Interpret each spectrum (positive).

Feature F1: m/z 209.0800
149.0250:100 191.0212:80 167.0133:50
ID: Best ion formula, uncertain: C11H13O4+. Some main peaks are unassigned, so the spectrum may be mixed. Eluted at 26.2 min.

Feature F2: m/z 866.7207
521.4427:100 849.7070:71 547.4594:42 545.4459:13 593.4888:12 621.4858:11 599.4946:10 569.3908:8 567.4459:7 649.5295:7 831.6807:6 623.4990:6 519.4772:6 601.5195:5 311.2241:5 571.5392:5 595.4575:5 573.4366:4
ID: Best ion formula, uncertain: C55H96NO6+. Estimated probability 0.84. Eluted at 26.2 min.
Peak assignments: 519.4772 C34H63O3+ | 521.4427 C32H59NO4+• | 547.4594 C34H61NO4+• | 601.5195 C39H69O4+ | 621.4858 C41H65O4+

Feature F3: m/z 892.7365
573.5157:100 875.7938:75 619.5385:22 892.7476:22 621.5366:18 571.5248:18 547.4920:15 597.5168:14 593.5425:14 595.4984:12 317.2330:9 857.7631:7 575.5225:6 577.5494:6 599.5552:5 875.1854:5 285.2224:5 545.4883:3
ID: Best ion formula, uncertain: C57H98NO6+. Eluted at 26.2 min.

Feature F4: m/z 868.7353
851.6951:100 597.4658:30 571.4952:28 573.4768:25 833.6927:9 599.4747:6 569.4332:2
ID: Best ion formula, uncertain: C55H98NO6+. Eluted at 26.2 min.

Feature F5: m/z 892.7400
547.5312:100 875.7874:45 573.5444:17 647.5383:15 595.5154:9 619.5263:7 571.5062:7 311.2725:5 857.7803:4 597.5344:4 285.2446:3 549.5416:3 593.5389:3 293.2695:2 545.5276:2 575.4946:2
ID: Best ion formula, uncertain: C57H98NO6+. A better scan would help confirm this. Estimated probability 0.74. Eluted at 26.4 min.
Peak assignments: 311.2725 C23H35+ | 571.5062 C38H67O3+ | 573.5444 C35H73O5+ | 619.5263 C39H71O5+ | 647.5383 C44H71O3+

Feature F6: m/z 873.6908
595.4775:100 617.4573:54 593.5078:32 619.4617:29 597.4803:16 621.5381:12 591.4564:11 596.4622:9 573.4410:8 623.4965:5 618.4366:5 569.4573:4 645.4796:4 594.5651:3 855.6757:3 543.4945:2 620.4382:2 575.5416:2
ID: Best ion formula, uncertain: C55H94NaO6+. A better scan would help confirm this. Eluted at 26.4 min.

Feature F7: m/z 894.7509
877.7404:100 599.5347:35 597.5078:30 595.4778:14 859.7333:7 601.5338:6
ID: Best ion formula, uncertain: C57H100NO6+. Some main peaks are unassigned, so the spectrum may be mixed. Eluted at 26.5 min.

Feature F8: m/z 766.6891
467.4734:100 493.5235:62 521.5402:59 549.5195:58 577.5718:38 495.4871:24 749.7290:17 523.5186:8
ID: Best ion formula, uncertain: C47H92NO6+. A better scan would help confirm this. Eluted at 26.5 min.

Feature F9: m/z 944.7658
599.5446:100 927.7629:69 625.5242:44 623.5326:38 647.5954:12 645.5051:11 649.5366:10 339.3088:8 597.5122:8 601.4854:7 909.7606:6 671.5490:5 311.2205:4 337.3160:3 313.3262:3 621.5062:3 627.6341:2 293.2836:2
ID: Best ion formula, uncertain: C61H102NO6+. Class: Glycerolipids. Estimated probability 0.88. Eluted at 26.5 min.
Peak assignments: 645.5051 C40H69O6+ | 647.5954 C42H79O4+ | 649.5366 C40H73O6+ | 927.7629 C61H101NO5+•

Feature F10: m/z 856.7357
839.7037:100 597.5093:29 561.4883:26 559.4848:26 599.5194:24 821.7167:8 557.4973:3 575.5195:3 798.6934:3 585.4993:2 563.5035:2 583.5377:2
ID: Composition C54H98NO6+; not identified further. Eluted at 26.6 min.

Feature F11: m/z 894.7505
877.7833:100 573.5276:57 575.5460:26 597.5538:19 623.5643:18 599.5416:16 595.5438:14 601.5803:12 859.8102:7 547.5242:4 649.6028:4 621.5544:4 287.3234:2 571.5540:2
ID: Best ion formula, uncertain: C57H100NO6+. Eluted at 26.6 min.

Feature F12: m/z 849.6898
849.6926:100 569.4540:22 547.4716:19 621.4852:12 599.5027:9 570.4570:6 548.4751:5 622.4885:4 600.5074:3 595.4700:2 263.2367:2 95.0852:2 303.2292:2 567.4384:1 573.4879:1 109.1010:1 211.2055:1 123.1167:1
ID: Best ion formula, uncertain: C53H94NaO6+. Eluted at 26.7 min.
Peak assignments: 95.0852 C7H11+ | 109.1010 C8H13+ | 123.1167 C9H15+ | 211.2055 C14H27O+ | 263.2367 C18H31O+ | 303.2292 C18H32NaO2+ | 547.4716 C35H63O4+ | 573.4879 C37H65O4+ | 599.5027 C39H67O4+ | 621.4852 C39H66NaO4+ | 849.6926 precursor

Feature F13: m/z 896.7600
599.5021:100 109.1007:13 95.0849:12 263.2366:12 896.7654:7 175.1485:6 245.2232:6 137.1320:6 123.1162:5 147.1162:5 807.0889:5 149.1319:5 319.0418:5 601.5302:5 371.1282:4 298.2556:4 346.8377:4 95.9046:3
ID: Best ion formula, uncertain: C57H100NO6+. Eluted at 26.7 min.

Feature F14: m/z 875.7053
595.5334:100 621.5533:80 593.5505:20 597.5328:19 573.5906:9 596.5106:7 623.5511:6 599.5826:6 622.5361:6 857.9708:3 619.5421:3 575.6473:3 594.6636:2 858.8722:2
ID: Composition C55H96NaO6+; not identified further. A better scan would help confirm this. Eluted at 26.7 min.

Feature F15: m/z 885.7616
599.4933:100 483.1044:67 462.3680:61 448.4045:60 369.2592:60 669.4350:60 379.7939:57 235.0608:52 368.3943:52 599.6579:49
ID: Best ion formula, uncertain: C55H101N2O6+. This ion alone may not settle the call. Eluted at 26.7 min.

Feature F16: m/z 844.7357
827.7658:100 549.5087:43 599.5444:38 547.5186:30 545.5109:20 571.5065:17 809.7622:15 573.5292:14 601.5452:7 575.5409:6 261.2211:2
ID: Best ion formula, uncertain: C53H98NO6+. A better scan would help confirm this. Eluted at 26.8 min.

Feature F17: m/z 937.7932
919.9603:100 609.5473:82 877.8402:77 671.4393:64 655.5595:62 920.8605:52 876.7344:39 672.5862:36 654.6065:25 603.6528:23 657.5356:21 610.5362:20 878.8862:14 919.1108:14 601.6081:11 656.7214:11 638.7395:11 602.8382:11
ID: Best ion formula, uncertain: C59H105N2O6+. This ion alone may not settle the call. Eluted at 26.8 min.

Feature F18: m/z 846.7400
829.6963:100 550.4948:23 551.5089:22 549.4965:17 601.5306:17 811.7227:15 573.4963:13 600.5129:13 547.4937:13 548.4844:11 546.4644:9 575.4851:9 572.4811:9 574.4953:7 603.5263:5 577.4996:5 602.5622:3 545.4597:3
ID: Composition C53H98NO6+; not identified further. The selected precursor is its M+2 isotope peak. Eluted at 26.8 min.

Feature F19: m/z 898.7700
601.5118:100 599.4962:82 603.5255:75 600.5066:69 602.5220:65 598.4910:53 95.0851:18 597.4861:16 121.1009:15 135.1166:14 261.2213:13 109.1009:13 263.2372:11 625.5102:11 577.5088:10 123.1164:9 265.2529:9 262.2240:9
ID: Best ion formula, uncertain: C57H102NO6+. The selected precursor is its M+2 isotope peak. Eluted at 26.9 min.

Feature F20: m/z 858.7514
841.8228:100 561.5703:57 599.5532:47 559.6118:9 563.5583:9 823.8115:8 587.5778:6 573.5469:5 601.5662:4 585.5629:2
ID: Best ion formula, uncertain: C54H100NO6+. Eluted at 26.9 min.

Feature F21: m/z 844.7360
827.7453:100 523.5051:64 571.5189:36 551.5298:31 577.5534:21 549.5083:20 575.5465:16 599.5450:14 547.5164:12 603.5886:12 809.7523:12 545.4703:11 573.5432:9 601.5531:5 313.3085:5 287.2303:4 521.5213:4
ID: Best ion formula, uncertain: C53H98NO6+. A better scan would help confirm this. Eluted at 27.0 min.

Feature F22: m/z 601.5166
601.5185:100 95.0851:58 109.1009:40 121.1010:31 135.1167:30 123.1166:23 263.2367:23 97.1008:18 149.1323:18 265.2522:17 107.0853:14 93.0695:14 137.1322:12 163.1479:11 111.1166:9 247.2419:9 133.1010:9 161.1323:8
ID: Best ion formula, uncertain: C39H69O4+. Estimated probability 0.85. Eluted at 27.1 min.
Peak assignments: 93.0695 C7H9+ | 95.0851 C7H11+ | 97.1008 C7H13+ | 107.0853 C8H11+ | 109.1009 C8H13+ | 111.1166 C8H15+ | 121.1010 C9H13+ | 123.1166 C9H15+ | 133.1010 C10H13+ | 135.1167 C10H15+ | 137.1322 C10H17+ | 149.1323 C11H17+ | 161.1323 C12H17+ | 163.1479 C12H19+ | 247.2419 C18H31+ | 263.2367 C18H31O+ | 265.2522 C18H33O+ | 601.5185 precursor

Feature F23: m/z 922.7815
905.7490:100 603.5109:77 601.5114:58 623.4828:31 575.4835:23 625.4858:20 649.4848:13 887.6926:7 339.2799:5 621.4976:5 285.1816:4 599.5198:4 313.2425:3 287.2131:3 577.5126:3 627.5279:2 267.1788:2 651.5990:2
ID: Composition C59H104NO6+; not identified further. Eluted at 27.2 min.

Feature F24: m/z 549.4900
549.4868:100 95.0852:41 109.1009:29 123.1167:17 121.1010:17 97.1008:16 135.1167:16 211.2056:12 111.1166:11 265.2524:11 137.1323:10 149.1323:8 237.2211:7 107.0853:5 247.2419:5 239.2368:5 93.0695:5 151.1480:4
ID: Low-mass fragments fit 151.1480 C11H19+, 149.1323 C11H17+, 137.1323 C10H17+, 135.1167 C10H15+, 123.1167 C9H15+, 121.1010 C9H13+, 111.1166 C8H15+, 109.1009 C8H13+, 107.0853 C8H11+, 97.1008 C7H13+, 95.0852 C7H11+, 93.0695 C7H9+. Eluted at 27.2 min.

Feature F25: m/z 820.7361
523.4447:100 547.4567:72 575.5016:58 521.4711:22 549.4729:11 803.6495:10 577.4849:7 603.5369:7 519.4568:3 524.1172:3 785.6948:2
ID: Composition C51H98NO6+; not identified further. Class: Glycerolipids. A better scan would help confirm this. Estimated probability 0.97. Eluted at 27.2 min.
Peak assignments: 547.4567 C34H61NO4+• | 549.4729 C34H63NO4+• | 575.5016 C37H67O4+

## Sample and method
Source: Homo sapiens
Mass spectrometer: LTQ Velos ETD
Study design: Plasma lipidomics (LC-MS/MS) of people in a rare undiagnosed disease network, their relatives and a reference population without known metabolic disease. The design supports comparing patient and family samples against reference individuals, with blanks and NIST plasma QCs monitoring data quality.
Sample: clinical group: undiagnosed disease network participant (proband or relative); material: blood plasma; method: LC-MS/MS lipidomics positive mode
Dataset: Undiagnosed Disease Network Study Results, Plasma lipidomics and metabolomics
